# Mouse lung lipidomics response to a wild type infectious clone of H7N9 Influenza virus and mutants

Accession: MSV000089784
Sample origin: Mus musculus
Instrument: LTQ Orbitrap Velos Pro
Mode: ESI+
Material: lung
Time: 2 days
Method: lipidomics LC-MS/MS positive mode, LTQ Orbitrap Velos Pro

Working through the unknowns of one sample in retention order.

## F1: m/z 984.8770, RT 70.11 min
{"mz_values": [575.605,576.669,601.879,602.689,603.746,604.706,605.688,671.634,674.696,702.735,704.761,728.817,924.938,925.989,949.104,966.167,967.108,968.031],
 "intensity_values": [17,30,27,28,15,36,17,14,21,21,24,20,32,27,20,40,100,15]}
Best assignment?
Tentative composition C63H116NO6+. What was isolated is the M+2 isotope of that ion.

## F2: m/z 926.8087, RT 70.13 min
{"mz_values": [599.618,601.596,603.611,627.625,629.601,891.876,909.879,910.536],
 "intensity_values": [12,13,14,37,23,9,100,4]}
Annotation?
Tentative composition C59H108NO6+.

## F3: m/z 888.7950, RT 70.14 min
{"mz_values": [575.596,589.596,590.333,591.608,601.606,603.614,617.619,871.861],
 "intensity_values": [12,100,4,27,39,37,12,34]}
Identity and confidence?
Tentative composition C56H106NO6+.

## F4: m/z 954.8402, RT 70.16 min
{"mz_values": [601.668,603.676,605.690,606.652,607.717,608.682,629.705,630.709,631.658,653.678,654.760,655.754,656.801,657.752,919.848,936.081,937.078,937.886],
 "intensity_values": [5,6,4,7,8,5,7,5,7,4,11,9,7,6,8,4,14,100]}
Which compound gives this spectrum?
Tentative composition C61H112NO6+. Much of the strong signal is not assigned to this ion.

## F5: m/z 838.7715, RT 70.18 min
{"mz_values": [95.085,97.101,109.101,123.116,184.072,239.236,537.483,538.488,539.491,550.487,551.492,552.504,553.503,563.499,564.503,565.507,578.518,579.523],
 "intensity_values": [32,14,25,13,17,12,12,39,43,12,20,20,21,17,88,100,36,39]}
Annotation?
Tentative composition C52H102NO6+. What was isolated is the M+2 isotope of that ion. Estimated probability 0.65.

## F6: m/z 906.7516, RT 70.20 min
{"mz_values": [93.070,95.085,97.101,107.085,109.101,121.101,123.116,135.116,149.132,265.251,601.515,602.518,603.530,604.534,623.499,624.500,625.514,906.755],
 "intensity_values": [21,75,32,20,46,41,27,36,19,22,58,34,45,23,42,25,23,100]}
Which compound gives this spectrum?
Tentative composition C58H100NO6+.
Assigned peaks: 906.755 C58H100NO6+ precursor | 625.514 C41H69O4+ | 623.499 C41H67O4+ | 603.530 C39H71O4+ | 601.515 C39H69O4+ | 265.251 C18H33O+ | 149.132 C11H17+ | 135.116 C10H15+ | 123.116 C9H15+ | 121.101 C9H13+ | 109.101 C8H13+ | 107.085 C8H11+ | 97.101 C7H13+ | 95.085 C7H11+ | 93.070 C7H9+

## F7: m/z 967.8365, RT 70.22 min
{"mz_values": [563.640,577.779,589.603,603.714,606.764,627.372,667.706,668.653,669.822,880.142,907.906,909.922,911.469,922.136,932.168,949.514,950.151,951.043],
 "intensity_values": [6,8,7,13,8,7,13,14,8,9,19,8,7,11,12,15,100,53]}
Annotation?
Tentative composition C61H111N2O6+. Another ion of the same compound would help confirm this.

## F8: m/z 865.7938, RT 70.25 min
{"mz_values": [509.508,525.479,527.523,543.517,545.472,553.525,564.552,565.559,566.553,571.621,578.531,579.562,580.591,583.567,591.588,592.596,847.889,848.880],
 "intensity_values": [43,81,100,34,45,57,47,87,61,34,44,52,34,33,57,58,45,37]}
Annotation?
Tentative composition C53H105N2O6+. Another ion of the same compound would help confirm this.

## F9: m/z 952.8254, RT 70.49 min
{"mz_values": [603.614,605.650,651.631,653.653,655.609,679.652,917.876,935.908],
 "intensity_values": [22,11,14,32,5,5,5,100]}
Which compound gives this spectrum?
Tentative composition C61H110NO6+. Much of the strong signal is not assigned to this ion.

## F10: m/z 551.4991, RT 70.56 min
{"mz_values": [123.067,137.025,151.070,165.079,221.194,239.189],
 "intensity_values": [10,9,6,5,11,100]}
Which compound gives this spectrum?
Composition C35H67O4+; not identified further. This scan alone may not settle the call.

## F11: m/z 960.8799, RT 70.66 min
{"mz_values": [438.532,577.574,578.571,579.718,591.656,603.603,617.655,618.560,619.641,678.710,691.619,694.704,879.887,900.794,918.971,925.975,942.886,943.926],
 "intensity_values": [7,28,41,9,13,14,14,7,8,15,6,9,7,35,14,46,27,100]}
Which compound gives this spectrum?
Tentative composition C61H116NO6+. What was isolated is the M+2 isotope of that ion.

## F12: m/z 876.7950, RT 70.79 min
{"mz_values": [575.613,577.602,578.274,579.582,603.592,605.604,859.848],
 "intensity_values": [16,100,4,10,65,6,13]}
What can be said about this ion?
Composition C55H106NO6+; not identified further. This scan alone may not settle the call.

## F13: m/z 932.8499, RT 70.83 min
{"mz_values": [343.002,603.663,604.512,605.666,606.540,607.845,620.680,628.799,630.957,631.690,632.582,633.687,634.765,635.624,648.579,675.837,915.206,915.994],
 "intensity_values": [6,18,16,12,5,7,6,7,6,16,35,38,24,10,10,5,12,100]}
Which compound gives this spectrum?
Tentative composition C59H112NO6+. What was isolated is the M+2 isotope of that ion.

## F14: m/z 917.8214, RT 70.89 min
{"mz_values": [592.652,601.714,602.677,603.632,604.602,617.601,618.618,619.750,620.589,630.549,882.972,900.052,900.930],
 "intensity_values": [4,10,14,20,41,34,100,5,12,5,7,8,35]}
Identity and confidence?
Tentative composition C57H109N2O6+. Another ion of the same compound would help confirm this. Estimated probability 0.77.
Assigned peaks: 618.618 C41H80NO2+ | 604.602 C40H78NO2+

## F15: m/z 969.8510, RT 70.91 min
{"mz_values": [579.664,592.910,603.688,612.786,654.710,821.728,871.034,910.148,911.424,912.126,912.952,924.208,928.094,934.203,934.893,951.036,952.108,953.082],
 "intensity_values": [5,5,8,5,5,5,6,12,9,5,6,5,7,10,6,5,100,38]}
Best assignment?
Tentative composition C61H113N2O6+. Another ion of the same compound would help confirm this. Much of the strong signal is not assigned to this ion.
